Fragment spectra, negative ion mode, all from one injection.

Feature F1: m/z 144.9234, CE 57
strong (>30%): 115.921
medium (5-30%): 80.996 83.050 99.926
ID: Reads as inorganic or metal-containing ion. A better scan would help confirm this. Confidence 0.78. The spectrum may be mixed. Eluted at 1.6 min.

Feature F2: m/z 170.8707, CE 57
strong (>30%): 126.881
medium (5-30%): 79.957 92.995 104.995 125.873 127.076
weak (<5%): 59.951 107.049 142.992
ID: Reads as inorganic or metal-containing ion. Confidence 0.80. Eluted at 1.5 min.

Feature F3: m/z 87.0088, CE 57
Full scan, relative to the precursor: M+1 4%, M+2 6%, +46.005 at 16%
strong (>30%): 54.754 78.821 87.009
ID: Best ion formula, uncertain: C3H3O3-. A better scan would help confirm this. Some main peaks are unassigned, so the spectrum may be mixed. Eluted at 1.6 min.

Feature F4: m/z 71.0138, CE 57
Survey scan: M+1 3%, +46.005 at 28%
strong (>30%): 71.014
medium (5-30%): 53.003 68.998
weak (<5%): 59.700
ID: Likely formula C3H4O2 ([M-H]-, ion C3H3O2-). Confidence 0.99. Eluted at 1.6 min.
Annotated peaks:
71.014 precursor
53.003 C3HO-
Structure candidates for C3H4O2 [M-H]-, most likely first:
Acrylic acid, C=CC(=O)O: 43%
Malondialdehyde, O=CCC=O: 11%
2-Hydroxyprop-2-enal, C=C(O)C=O: 9%
cycloprop-2-ene-1,2-diol, OC1=CC1O: 7%
3-methylideneoxiran-2-ol, C=C1OC1O: 5%
none of these: 25%

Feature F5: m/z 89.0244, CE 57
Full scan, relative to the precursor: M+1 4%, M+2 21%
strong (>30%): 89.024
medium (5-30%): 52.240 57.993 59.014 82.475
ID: The ion is C3H5O3-. A better scan would help confirm this. Eluted at 1.5 min.

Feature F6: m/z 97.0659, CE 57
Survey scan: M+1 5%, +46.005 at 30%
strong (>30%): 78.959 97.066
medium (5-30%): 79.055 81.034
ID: The ion is C6H9O-. A better scan would help confirm this. Eluted at 1.5 min.

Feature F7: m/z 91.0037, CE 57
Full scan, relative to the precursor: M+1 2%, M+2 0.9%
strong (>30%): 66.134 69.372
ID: Best ion formula, uncertain: C2H3O4-. A better scan would help confirm this. Some main peaks are unassigned, so the spectrum may be mixed. Eluted at 1.5 min.

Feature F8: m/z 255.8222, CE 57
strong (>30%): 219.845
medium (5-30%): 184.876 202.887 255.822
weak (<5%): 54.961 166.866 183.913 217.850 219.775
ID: Reads as inorganic or metal-containing ion. Confidence 0.80. Eluted at 1.6 min.

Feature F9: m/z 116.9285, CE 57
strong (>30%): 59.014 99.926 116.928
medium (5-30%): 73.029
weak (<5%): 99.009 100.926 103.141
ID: No confident formula. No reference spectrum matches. The spectrum may be mixed. Eluted at 1.5 min.

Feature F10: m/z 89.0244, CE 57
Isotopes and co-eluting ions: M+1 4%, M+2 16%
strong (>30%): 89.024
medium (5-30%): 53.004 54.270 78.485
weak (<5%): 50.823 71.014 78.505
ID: The ion is C3H5O3-. Another ion of the same compound would help confirm this. Eluted at 1.6 min.

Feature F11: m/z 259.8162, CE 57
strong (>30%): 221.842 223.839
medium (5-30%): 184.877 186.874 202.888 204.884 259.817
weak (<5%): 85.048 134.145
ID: Reads as inorganic or metal-containing ion. Confidence 0.80. Eluted at 1.6 min.

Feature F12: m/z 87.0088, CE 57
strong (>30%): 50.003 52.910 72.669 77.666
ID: Best ion formula, uncertain: C3H3O3-. A better scan would help confirm this. Some main peaks are unassigned, so the spectrum may be mixed. Eluted at 1.5 min.

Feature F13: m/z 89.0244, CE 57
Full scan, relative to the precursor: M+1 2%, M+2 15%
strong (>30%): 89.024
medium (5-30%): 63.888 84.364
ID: Best ion formula, uncertain: C3H5O3-. A better scan would help confirm this. Eluted at 1.6 min.

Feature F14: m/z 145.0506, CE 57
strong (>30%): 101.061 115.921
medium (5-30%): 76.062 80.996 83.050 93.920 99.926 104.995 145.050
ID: The ion is C6H9O4-. Some main peaks are unassigned, so the spectrum may be mixed. The spectrum may be mixed. Eluted at 1.6 min.

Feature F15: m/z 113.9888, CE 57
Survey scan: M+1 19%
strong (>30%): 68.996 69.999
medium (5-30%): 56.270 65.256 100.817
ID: The ion is C2F3O2-. What was isolated is the M+1 isotope of that ion. Eluted at 1.5 min.

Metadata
Organism: Homo sapiens
Instrument: Thermo Q Exactive HF hybrid Orbitrap
Time: 4 days
Treatment: mock infection (DMEM only)
Material: A549 cells
Strain: A549
Run details: genotype: Human
Project: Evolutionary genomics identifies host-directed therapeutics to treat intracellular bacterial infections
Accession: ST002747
